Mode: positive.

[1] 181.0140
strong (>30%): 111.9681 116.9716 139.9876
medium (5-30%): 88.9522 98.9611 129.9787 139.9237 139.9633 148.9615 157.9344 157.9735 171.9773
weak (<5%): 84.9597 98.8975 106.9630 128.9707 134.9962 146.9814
Likely inorganic or metal-containing ion. Estimated probability 0.80. Observed at 9.8 min.

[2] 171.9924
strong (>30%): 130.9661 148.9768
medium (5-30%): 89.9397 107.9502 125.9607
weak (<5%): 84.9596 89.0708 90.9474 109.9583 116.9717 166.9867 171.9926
Likely inorganic or metal-containing ion. Estimated probability 0.80. Observed at 9.9 min.

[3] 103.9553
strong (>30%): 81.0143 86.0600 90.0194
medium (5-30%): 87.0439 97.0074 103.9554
Unknown. Observed at 9.9 min.

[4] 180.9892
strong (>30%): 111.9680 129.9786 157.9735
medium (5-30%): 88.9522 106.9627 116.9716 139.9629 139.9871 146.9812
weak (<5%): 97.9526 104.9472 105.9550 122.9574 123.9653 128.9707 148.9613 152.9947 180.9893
Likely inorganic or metal-containing ion. Estimated probability 0.80. Observed at 9.9 min.

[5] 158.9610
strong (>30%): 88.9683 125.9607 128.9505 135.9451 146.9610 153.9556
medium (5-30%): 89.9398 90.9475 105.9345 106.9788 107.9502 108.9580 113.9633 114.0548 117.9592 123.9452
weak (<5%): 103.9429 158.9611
Likely inorganic or metal-containing ion. Estimated probability 0.80. Observed at 10.0 min.

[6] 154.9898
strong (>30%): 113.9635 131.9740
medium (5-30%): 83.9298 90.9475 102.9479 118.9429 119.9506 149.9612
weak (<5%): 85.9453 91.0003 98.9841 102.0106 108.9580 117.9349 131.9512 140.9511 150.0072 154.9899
Likely inorganic or metal-containing ion. Estimated probability 0.80. Observed at 9.8 min.

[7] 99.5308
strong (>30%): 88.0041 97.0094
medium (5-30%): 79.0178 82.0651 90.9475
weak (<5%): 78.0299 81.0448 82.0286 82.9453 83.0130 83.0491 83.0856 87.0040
No confident match or formula. Observed at 9.8 min.

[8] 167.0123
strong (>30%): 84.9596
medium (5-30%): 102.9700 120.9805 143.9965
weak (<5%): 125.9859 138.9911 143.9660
Likely inorganic or metal-containing ion. Estimated probability 0.80. Observed at 10.0 min.

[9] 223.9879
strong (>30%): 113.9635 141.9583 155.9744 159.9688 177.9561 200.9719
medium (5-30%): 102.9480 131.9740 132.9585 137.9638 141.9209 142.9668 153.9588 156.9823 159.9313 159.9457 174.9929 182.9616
Likely inorganic or metal-containing ion. Estimated probability 0.80. Observed at 9.8 min.

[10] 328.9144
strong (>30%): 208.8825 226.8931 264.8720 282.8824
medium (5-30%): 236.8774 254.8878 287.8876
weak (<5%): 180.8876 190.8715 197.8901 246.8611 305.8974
Likely inorganic or metal-containing ion. Estimated probability 0.80. Observed at 9.9 min.

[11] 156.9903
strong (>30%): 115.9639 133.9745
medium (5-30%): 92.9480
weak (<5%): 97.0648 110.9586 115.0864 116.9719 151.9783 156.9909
Likely inorganic or metal-containing ion. Estimated probability 0.80. Observed at 9.8 min.

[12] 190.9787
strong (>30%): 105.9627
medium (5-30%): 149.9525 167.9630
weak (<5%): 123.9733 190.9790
Likely inorganic or metal-containing ion. Estimated probability 0.80. Observed at 9.8 min.

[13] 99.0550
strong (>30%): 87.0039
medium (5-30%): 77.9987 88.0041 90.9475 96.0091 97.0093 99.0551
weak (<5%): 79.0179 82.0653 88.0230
Composition C4H7N2O+; not identified further. This scan alone may not settle the call. Much of the strong signal is not assigned to this ion. Observed at 10.0 min.

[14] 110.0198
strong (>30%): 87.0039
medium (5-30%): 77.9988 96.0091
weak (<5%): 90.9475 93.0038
Likely magnesium adduct ion: MgC2H4N3O+. This scan alone may not settle the call. Estimated probability 0.90. Observed at 9.7 min.

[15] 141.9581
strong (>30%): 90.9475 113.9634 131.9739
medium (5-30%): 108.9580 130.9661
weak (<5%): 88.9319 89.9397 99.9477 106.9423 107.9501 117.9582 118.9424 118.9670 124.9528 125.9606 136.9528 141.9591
Likely inorganic or metal-containing ion. Estimated probability 0.80. Observed at 9.9 min.

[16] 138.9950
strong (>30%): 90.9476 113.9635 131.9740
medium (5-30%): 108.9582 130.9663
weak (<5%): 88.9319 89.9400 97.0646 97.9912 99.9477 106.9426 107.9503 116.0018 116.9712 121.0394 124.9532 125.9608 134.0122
Likely inorganic or metal-containing ion. Estimated probability 0.80. Observed at 9.8 min.

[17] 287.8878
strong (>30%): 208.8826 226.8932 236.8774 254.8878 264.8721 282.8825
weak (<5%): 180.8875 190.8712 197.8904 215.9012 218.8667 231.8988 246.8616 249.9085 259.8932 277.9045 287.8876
Likely inorganic or metal-containing ion. Estimated probability 0.80. Observed at 9.9 min.

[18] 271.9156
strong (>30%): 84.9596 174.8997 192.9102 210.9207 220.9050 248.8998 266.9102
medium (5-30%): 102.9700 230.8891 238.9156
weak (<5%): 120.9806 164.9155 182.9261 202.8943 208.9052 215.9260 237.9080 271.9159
Likely inorganic or metal-containing ion. Estimated probability 0.80. Observed at 9.9 min.

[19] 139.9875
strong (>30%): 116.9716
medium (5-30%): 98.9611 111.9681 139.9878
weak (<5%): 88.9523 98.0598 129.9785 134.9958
Likely inorganic or metal-containing ion. This scan alone may not settle the call. Estimated probability 0.78. Observed at 9.8 min.

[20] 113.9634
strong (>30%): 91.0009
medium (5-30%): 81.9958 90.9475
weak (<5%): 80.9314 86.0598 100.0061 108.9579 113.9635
Likely inorganic or metal-containing ion. This scan alone may not settle the call. Estimated probability 0.78. Observed at 9.8 min.

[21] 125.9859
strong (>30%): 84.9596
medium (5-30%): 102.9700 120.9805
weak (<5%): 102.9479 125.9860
Likely calcium adduct ion: CaC3H4NO2+. Estimated probability 0.65. Observed at 9.9 min.

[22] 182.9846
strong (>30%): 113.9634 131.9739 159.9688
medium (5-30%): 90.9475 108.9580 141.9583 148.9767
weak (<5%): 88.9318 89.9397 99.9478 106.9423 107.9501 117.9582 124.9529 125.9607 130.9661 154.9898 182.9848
Likely iron adduct ion: FeC5H7N2O2+. Estimated probability 0.91. Observed at 10.0 min.

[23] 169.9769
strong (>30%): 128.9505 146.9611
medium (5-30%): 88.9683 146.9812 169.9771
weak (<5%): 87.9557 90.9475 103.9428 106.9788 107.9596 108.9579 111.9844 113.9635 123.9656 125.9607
Likely inorganic or metal-containing ion. Estimated probability 0.80. Observed at 9.8 min.

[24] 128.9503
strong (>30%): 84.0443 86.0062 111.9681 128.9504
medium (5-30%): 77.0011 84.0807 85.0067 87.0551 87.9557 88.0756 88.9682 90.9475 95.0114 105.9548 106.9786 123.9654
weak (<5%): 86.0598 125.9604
No confident match or formula. Observed at 9.9 min.

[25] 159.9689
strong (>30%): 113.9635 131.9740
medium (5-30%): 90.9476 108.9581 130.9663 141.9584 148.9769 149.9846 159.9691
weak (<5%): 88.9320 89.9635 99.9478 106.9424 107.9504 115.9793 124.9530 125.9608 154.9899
Likely inorganic or metal-containing ion. Estimated probability 0.80. Observed at 9.8 min.

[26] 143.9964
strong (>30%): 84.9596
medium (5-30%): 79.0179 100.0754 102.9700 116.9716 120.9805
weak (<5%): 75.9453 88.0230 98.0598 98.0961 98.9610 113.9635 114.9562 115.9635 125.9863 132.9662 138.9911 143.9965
Likely calcium adduct ion: CaC3H6NO3+. Estimated probability 0.58. Observed at 9.9 min.

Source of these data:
Organism or sample type: Homo sapiens
MS platform: Q Exactive
Study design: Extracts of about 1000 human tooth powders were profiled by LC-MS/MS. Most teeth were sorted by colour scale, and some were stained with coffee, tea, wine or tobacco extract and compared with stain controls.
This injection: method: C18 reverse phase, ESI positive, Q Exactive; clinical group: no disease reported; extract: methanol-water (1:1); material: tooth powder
Data set: phase2 1000 teeth
Tags: Teeth, Stains
MassIVE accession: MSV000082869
